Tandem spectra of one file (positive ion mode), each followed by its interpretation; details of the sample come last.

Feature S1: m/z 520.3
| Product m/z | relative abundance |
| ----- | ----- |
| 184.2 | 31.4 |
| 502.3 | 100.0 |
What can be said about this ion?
Best ion formula, uncertain: C26H51NO7P+. A better scan would help confirm this. Retention 39.5 min. Collision energy 35.

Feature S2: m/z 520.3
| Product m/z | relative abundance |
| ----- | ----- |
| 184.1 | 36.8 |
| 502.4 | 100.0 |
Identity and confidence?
Best ion formula, uncertain: C26H51NO7P+. A better scan would help confirm this. Retention 39.6 min. Collision energy 35.

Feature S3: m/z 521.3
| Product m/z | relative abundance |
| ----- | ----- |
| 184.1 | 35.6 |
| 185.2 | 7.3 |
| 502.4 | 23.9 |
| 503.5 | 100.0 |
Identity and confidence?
Best ion formula, uncertain: C26H51NO7P+. The selected precursor is its M+1 isotope peak. Retention 39.6 min. Collision energy 35.

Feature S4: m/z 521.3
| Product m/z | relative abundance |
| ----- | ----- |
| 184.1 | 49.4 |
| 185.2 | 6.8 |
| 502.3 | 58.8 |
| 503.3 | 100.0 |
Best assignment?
Best ion formula, uncertain: C26H51NO7P+. The selected precursor is its M+1 isotope peak. Retention 39.6 min. Collision energy 35.

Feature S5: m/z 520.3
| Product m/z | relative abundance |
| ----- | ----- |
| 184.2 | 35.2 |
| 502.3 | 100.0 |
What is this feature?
Best ion formula, uncertain: C26H51NO7P+. A better scan would help confirm this. Retention 39.7 min. Collision energy 35.

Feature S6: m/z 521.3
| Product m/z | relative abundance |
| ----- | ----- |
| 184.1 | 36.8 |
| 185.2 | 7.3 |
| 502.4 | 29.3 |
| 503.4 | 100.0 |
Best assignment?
Best ion formula, uncertain: C26H51NO7P+. The selected precursor is its M+1 isotope peak. Retention 39.7 min. Collision energy 35.

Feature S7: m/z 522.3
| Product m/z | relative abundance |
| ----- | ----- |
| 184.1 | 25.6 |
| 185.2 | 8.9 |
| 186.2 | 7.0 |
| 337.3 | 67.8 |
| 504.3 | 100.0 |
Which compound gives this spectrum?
Best ion formula, uncertain: C26H51NO7P+. The selected precursor is its M+2 isotope peak. The spectrum may be mixed. Retention 39.7 min. Collision energy 35.

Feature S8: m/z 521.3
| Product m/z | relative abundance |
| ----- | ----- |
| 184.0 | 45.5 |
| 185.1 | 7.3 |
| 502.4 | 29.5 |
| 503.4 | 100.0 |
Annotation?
Best ion formula, uncertain: C26H51NO7P+. The selected precursor is its M+1 isotope peak. Retention 39.7 min. Collision energy 35.

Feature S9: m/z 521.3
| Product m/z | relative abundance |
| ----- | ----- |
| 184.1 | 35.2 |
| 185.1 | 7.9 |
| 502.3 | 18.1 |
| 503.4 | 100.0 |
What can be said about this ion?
Best ion formula, uncertain: C26H51NO7P+. The selected precursor is its M+1 isotope peak. Retention 39.7 min. Collision energy 35.

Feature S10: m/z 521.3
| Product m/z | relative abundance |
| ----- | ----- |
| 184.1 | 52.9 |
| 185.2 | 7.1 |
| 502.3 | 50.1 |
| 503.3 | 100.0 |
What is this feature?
Best ion formula, uncertain: C26H51NO7P+. The selected precursor is its M+1 isotope peak. Retention 39.7 min. Collision energy 35.

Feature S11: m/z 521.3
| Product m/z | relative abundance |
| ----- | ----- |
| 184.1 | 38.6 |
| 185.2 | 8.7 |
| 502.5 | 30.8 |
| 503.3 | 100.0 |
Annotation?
Best ion formula, uncertain: C26H51NO7P+. The selected precursor is its M+1 isotope peak. Retention 39.8 min. Collision energy 35.

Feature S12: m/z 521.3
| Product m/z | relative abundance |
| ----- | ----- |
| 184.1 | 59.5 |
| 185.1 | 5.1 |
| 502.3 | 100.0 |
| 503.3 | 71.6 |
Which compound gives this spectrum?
Best ion formula, uncertain: C26H51NO7P+. The selected precursor is its M+1 isotope peak. Retention 39.8 min. Collision energy 35.

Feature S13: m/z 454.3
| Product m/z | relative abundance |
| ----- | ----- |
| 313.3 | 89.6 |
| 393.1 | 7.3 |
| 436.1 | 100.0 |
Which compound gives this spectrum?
Best ion formula, uncertain: C21H45NO7P+. A better scan would help confirm this. Retention 39.8 min. Collision energy 35.

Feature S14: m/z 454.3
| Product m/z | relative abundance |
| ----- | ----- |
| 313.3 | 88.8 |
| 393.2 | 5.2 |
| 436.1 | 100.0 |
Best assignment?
Best ion formula, uncertain: C21H45NO7P+. Retention 39.8 min. Collision energy 35.

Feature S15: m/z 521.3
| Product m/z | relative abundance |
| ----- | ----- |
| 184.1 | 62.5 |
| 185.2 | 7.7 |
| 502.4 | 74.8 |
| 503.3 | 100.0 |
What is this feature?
Best ion formula, uncertain: C26H51NO7P+. The selected precursor is its M+1 isotope peak. Retention 39.8 min. Collision energy 35.

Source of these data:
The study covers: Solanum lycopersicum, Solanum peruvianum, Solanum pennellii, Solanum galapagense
Mass spectrometer: LTQ-FT (Thermo Fisher Scientific)
This injection: tissue: fruit; organism: Solanum pennellii; cultivar: LA0716
Title: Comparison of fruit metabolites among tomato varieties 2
